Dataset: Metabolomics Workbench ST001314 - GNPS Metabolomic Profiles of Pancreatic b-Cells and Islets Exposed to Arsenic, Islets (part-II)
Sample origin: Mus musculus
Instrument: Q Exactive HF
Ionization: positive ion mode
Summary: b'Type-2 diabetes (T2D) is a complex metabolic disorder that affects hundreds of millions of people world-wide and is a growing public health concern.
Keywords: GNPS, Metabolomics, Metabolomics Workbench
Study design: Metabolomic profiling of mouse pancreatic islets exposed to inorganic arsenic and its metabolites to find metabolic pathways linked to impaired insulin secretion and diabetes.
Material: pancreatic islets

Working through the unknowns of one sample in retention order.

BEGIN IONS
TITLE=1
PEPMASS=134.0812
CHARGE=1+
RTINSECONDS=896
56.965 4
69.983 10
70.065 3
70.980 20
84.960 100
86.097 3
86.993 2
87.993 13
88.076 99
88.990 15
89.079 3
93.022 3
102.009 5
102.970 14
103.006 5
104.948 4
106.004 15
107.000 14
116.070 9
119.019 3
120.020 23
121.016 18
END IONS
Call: Likely formula C5H11NO3 ([M+H]+, ion C5H12NO3+). Some main peaks are unassigned, so the spectrum may be mixed.

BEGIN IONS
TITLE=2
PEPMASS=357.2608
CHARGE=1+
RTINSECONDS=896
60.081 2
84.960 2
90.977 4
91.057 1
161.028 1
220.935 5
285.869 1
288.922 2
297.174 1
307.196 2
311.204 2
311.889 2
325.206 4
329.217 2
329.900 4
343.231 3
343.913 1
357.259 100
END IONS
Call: The ion is C18H38NaO5+. Another ion of the same compound would help confirm this.

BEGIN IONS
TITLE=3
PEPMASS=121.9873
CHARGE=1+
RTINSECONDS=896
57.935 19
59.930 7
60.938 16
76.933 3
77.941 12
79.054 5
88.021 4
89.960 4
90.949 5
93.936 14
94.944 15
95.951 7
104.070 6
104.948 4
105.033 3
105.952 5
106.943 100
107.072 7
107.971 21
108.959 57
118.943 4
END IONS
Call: Reads as inorganic or metal-containing ion.

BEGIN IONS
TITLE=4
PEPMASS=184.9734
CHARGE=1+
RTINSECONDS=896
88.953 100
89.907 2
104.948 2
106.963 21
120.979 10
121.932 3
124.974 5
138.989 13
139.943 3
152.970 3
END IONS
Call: Reads as inorganic or metal-containing ion.

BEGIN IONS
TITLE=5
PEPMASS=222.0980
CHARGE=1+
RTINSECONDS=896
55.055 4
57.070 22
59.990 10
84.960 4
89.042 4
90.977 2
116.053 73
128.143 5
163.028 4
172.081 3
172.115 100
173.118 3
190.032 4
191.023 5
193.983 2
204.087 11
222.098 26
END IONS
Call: Tentatively hydroxy N,N-dibutylcarbamodithioate, CCCCN(CCCC)C(=S)SO (C9H19NOS2, [M+H]+). Likely class: Organonitrogen compounds.
Peak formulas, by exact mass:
  57.070: C4H9+
  59.990: CH2NS+
  116.053: C5H10NS+
  128.143: C8H18N+
  172.115: C9H18NS+
  204.087: C9H18NS2+
  222.098: C9H20NOS2+ precursor
Chance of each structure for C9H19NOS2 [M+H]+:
  0.59 hydroxy N,N-dibutylcarbamodithioate, CCCCN(CCCC)C(=S)SO
  0.41 something else

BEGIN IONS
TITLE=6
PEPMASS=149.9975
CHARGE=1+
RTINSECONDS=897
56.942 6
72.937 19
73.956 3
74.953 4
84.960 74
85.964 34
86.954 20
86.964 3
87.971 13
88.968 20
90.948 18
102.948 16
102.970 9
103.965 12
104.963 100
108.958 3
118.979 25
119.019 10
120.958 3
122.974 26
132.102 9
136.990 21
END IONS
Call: Reads as inorganic or metal-containing ion.

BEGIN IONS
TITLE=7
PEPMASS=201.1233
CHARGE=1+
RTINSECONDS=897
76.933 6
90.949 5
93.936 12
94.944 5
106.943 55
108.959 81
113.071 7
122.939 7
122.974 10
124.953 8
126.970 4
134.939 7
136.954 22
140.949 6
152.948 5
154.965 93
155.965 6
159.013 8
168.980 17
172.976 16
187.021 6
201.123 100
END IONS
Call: Reads as inorganic or metal-containing ion.

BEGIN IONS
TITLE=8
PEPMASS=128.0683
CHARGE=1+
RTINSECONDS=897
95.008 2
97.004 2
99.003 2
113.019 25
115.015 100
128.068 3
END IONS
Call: The ion is C4H11NNaO2+. Another ion of the same compound would help confirm this. Some main peaks are unassigned, so the spectrum may be mixed.

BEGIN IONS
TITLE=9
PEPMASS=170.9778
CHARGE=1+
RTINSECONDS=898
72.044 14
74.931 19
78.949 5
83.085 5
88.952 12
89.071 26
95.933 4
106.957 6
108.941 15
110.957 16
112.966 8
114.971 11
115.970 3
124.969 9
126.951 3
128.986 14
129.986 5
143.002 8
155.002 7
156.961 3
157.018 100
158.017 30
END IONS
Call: Mass differences fit C2H4O2 to 110.957.

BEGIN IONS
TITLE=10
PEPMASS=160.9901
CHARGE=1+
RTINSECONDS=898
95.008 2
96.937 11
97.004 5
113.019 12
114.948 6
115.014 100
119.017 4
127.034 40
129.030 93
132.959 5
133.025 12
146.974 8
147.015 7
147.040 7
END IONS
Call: Reads as magnesium adduct ion (MgC7H5OS+).

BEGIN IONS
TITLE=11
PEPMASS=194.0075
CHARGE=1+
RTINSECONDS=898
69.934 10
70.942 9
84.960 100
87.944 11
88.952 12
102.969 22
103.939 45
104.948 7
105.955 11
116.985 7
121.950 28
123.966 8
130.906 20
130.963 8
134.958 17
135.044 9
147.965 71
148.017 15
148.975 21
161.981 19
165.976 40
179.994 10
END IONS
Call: Reads as inorganic or metal-containing ion.

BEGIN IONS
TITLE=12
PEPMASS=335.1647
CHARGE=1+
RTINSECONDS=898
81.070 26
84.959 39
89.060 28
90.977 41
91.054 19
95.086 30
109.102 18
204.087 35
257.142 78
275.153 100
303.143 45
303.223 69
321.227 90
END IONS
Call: No confident match or formula.

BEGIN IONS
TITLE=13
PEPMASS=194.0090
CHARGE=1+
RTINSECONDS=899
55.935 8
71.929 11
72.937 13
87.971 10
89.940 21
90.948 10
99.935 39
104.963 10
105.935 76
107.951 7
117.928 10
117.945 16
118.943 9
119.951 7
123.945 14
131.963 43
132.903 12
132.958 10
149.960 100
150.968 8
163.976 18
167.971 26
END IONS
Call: Reads as inorganic or metal-containing ion.

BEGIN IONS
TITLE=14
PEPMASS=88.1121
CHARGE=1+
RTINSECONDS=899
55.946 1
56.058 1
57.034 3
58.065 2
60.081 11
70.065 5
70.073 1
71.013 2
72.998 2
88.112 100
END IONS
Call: Likely formula C5H13N ([M+H]+, ion C5H14N+).

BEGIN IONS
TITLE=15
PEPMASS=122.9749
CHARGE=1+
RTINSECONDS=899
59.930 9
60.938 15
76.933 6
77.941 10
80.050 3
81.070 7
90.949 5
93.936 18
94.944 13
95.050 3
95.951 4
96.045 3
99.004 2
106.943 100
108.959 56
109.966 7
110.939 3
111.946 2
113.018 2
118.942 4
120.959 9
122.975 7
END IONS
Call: Reads as inorganic or metal-containing ion.

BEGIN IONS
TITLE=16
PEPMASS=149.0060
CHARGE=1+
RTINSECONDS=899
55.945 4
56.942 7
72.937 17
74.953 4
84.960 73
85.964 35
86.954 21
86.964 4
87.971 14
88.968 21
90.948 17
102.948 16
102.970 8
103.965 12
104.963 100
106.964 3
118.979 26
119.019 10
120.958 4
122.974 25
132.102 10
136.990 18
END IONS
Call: Reads as inorganic or metal-containing ion.

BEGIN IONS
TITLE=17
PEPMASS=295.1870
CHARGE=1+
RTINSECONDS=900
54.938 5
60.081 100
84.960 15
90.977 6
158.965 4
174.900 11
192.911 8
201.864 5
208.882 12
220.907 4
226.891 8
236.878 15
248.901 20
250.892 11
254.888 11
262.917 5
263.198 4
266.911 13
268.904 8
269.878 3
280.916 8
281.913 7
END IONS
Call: Ion formula probably C12H27N2O6+. This spectrum alone may not be enough to confirm it.

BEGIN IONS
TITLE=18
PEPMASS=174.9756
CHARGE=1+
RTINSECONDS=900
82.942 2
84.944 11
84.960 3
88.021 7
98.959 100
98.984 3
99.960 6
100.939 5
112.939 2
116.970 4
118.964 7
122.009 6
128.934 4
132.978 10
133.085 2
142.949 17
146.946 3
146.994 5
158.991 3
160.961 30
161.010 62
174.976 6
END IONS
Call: Reads as inorganic or metal-containing ion.

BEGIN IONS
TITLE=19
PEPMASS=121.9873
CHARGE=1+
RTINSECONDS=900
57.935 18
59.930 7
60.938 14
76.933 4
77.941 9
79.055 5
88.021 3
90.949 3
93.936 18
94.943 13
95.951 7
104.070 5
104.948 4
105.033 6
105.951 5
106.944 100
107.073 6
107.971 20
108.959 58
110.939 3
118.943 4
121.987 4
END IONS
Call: Reads as inorganic or metal-containing ion.

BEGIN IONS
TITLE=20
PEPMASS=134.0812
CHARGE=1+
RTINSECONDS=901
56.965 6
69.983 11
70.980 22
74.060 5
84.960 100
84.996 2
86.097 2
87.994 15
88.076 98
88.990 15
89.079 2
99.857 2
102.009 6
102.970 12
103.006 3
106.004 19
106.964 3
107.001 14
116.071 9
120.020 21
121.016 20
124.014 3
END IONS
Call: Likely formula C5H11NO3 ([M+H]+, ion C5H12NO3+). Some main peaks are unassigned, so the spectrum may be mixed.

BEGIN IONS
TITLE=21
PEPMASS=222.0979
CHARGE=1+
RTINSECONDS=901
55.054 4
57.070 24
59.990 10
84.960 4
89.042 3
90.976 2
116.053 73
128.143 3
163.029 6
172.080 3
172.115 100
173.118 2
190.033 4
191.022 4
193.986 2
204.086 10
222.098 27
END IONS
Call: Tentatively hydroxy N,N-dibutylcarbamodithioate, CCCCN(CCCC)C(=S)SO (C9H19NOS2, [M+H]+). Likely class: Organonitrogen compounds.
Peak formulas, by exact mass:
  57.070: C4H9+
  59.990: CH2NS+
  116.053: C5H10NS+
  172.115: C9H18NS+
  222.098: C9H20NOS2+ precursor
Chance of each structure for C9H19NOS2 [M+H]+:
  0.59 hydroxy N,N-dibutylcarbamodithioate, CCCCN(CCCC)C(=S)SO
  0.41 something else

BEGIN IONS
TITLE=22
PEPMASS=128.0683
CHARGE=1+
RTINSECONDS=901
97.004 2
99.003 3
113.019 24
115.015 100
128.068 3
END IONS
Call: The ion is C4H11NNaO2+. Another ion of the same compound would help confirm this. Some main peaks are unassigned, so the spectrum may be mixed.
